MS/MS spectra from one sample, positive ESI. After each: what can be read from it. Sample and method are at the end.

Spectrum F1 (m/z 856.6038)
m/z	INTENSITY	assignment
68.9063	31
84.8760	26
86.0971	509	C5H12N+
91.9305	216
125.0005	54
146.9820	168	C2H5NaO4P+
183.9118	29
184.0737	1000
635.6653	38
673.5371	407
674.5359	134	C39H73NNaO6+
775.7239	36
797.5215	67
Assignment: Tentative composition C45H88NNaO10P+. Likely class: Glycerophospholipids. Another ion of the same compound would help confirm this. tR 7.9 min.

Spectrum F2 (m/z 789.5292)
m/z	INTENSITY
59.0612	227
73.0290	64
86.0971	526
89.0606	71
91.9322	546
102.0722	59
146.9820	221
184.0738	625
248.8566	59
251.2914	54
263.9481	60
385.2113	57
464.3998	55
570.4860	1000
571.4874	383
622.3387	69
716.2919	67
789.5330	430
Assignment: Low-mass fragments fit 89.0606 C4H9O2+, 86.0971 C5H12N+, 73.0290 C3H5O2+, 59.0612 C2H7N2+. tR 8.0 min.

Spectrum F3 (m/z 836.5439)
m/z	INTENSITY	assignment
60.0817	33
86.0971	178
104.1075	28
125.0001	106	C2H6O4P+
184.0737	1000
185.0772	119
186.0779	24
785.5857	26
817.6187	31
836.5519	20	precursor
Assignment: Tentative composition C46H79NO10P+. This spectrum alone may not be enough to confirm it. tR 8.0 min.

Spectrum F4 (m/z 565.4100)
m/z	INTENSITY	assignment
57.0706	254	C4H9+
59.0612	403
67.0548	91	C5H7+
69.0343	972	C4H5O+
69.0707	72	C5H9+
71.0497	77	C4H7O+
71.0861	317	C5H11+
81.0341	318	C5H5O+
81.0702	107	C6H9+
83.0497	375	C5H7O+
83.0863	100	C6H11+
85.0289	133	C4H5O2+
85.1019	216	C6H13+
88.1125	126
91.9307	286
95.0859	281	C7H11+
97.1019	66	C7H13+
107.0860	92	C8H11+
109.1019	104	C8H13+
111.0444	347	C6H7O2+
119.0861	76	C9H11+
129.0549	1000	C6H9O3+
147.0651	362	C6H11O4+
267.2679	99	C18H35O+
411.7896	70
413.3247	883
414.3287	105
431.3372	283	C24H47O6+
Assignment: Likely formula C33H56O7 ([M+H]+, ion C33H57O7+). tR 8.2 min.

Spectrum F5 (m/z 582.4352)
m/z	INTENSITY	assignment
57.0706	332	C4H9+
59.0613	515
67.0549	66	C5H7+
69.0343	711	C4H5O+
71.0861	280	C5H11+
73.0290	281	C3H5O2+
81.0340	250	C5H5O+
81.0706	132	C6H9+
83.0498	275	C5H7O+
83.0861	71	C6H11+
85.0290	108	C4H5O2+
85.1019	186	C6H13+
87.0448	133	C4H7O2+
88.1126	284
89.0604	119
91.9321	271
95.0860	227	C7H11+
99.0446	80	C5H7O2+
104.1079	66
109.1015	214	C8H13+
111.0444	353	C6H7O2+
129.0549	737	C6H9O3+
147.0657	408	C6H11O4+
165.0751	71
324.7428	71
413.3275	1000	C24H45O5+
414.3314	102
431.3371	784	C24H47O6+
Assignment: Tentative composition C33H60NO7+. tR 8.2 min.

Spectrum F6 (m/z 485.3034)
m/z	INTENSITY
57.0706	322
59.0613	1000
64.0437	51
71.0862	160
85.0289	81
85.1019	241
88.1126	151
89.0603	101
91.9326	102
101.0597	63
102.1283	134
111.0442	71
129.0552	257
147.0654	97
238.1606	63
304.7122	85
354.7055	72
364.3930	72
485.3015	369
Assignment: Low-mass fragments fit 102.1283 C6H16N+, 89.0603 C4H9O2+, 88.1126 C5H14N+, 85.1019 C6H13+, 85.0289 C4H5O2+, 71.0862 C5H11+, 59.0613 C2H7N2+, 57.0706 C4H9+. Tentative formulas, best first: C25H45N2O5S+, score 0.11. tR 8.3 min.

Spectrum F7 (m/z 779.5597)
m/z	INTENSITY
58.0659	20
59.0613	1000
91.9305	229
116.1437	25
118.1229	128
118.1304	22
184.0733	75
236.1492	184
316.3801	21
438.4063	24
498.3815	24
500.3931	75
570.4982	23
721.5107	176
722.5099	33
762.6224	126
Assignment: Low-mass fragments fit 118.1229 C6H16NO+, 59.0613 C2H7N2+. tR 8.3 min.

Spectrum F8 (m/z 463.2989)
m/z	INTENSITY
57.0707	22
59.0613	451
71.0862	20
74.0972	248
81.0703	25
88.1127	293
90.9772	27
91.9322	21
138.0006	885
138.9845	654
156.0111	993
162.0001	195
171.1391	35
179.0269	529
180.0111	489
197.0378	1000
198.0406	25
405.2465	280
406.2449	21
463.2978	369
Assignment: Low-mass fragments fit 88.1127 C5H14N+, 74.0972 C4H12N+, 59.0613 C2H7N2+. Tentative formulas, best first: C26H43N2O3S+, score 0.32. tR 8.3 min.

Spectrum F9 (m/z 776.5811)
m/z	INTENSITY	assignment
60.0817	30
86.0971	175	C5H12N+
91.9311	37
125.0002	88	C2H6O4P+
184.0737	1000
185.0770	27
758.5697	122	C42H81NO8P+
759.5721	41
776.5788	35	precursor
Assignment: Likely formula C42H82NO9P ([M+H]+, ion C42H83NO9P+). Likely class: Glycerophospholipids. tR 8.4 min.

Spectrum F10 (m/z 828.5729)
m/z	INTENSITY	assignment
59.0613	208
60.0817	23
67.0549	23
69.0704	28
71.0863	29
81.0708	54	C6H9+
86.0971	540	C5H12N+
91.9281	50
91.9338	49
92.0647	30
125.0000	37
146.9822	203	C2H5NaO4P+
184.0738	449
236.1521	23
367.2886	27
380.0244	24
645.5066	1000
646.5076	242
717.5272	29
730.0654	29
769.5036	224	C40H75NaO10P+
770.5061	50
828.5718	568	precursor
Assignment: Tentatively the lipid PC 35:1;O2 (C43H84NO10P, [M+Na]+). tR 8.4 min.

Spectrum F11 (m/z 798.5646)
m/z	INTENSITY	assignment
59.0613	181
60.0814	46	C3H10N+
86.0971	337	C5H12N+
91.9329	73
104.1074	37
125.0001	75
146.9821	132	C2H5NaO4P+
184.0737	1000
185.0774	59
615.4955	206
616.5010	90
739.4888	65	C39H73NaO9P+
798.5581	251	precursor
Assignment: Tentative composition C42H82NNaO9P+. Likely class: Glycerophospholipids. Another ion of the same compound would help confirm this. tR 8.4 min.

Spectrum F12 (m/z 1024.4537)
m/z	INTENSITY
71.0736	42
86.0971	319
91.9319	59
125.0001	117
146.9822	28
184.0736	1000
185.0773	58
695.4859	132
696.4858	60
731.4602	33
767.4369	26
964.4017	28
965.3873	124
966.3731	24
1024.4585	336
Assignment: Losses from the precursor: C3H9N to 965.3873. Low-mass fragments fit 86.0971 C5H12N+. tR 8.4 min.

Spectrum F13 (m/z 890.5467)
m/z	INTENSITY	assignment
86.0970	202	C5H12N+
125.0000	107
184.0735	1000
185.0772	39
671.5219	24
890.5488	150	precursor
Assignment: Tentative composition C47H82NNaO11P+. Another ion of the same compound would help confirm this. tR 8.5 min.

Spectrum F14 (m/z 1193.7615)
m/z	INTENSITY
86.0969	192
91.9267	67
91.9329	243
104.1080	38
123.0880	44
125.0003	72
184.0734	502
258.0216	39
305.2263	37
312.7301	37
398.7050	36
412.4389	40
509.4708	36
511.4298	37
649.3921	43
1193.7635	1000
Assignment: Low-mass fragments fit 104.1080 C5H14NO+, 86.0969 C5H12N+. tR 8.6 min.

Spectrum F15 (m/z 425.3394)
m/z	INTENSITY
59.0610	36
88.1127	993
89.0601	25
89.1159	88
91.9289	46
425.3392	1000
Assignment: Low-mass fragments fit 88.1127 C5H14N+. Tentative formulas, best first: C24H45N2O4+, score 0.10. tR 8.7 min.

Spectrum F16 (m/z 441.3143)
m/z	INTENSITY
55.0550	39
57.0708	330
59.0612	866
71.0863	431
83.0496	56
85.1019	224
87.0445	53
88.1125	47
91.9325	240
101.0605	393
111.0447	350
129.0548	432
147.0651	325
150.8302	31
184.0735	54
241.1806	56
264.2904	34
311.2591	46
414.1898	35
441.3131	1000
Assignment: Low-mass fragments fit 88.1125 C5H14N+, 87.0445 C4H7O2+, 85.1019 C6H13+, 71.0863 C5H11+, 59.0612 C2H7N2+, 57.0708 C4H9+. Tentative formulas, best first: C24H45N2O3S+, score 0.29. tR 8.7 min.

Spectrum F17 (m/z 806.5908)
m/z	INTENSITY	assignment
59.0610	50
60.0815	24
86.0971	171	C5H12N+
104.1076	23
125.0004	108	C2H6O4P+
184.0736	1000
185.0773	39
756.5490	53
788.5734	21
Assignment: Tentatively the lipid PC 35:1;O2 (C43H84NO10P, [M+H]+). tR 8.8 min.

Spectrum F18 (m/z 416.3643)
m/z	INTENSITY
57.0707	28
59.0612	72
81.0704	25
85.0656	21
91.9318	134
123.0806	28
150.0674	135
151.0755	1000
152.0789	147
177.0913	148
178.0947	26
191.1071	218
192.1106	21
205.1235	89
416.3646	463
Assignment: Low-mass fragments fit 59.0612 C2H7N2+. Tentative formulas, best first: C26H46N3O+, score 0.11. tR 8.8 min.

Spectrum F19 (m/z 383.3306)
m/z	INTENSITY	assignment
57.0707	22	C4H9+
59.0497	24	C3H7O+
59.0613	89
67.0549	16	C5H7+
69.0707	12	C5H9+
71.0862	13	C5H11+
79.0550	10	C6H7+
81.0706	231	C6H9+
83.0861	20	C6H11+
87.0446	20
88.1127	22
91.9323	86
93.0703	17	C7H9+
95.0860	71	C7H11+
97.1018	19	C7H13+
103.0759	153
106.8957	9
107.0495	65	C7H7O+
107.0854	11	C8H11+
109.1015	49	C8H13+
121.1019	13	C9H13+
135.1167	20	C10H15+
157.1015	43	C12H13+
231.1166	11
323.7480	11
383.3312	1000	precursor
Assignment: [M+H]+ of C27H42O; a weak lead is 3,5-cholestadien-7-one, CC(C)CCCC(C)C1CCC2C3C(=O)C=C4C=CCCC4(C)C3CCC12C or something close to it. Likely class: Steroids and steroid derivatives. This scan alone may not settle the call. tR 9.1 min.
Candidates for C27H42O [M+H]+, with the chance of each: 3,5-cholestadien-7-one, CC(C)CCCC(C)C1CCC2C3C(=O)C=C4C=CCCC4(C)C3CCC12C: 0.37; CC(C)CCCC(C)C1CCC2C3=CC=C4CC(=O)CCC4(C)C3CCC21C: 0.18; CC(C)CCCC(C)C1CCC2C3=CC(=O)C4CC=CCC4(C)C3CCC21C: 0.06; none of these: 0.39

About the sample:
Source: Homo sapiens
MS platform: Q-Exactive
Preparation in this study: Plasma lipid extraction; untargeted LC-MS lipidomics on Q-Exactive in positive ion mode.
Material: plasma
Method: positive mode LC-MS, Q-Exactive
Clinical group: normal control
Dataset: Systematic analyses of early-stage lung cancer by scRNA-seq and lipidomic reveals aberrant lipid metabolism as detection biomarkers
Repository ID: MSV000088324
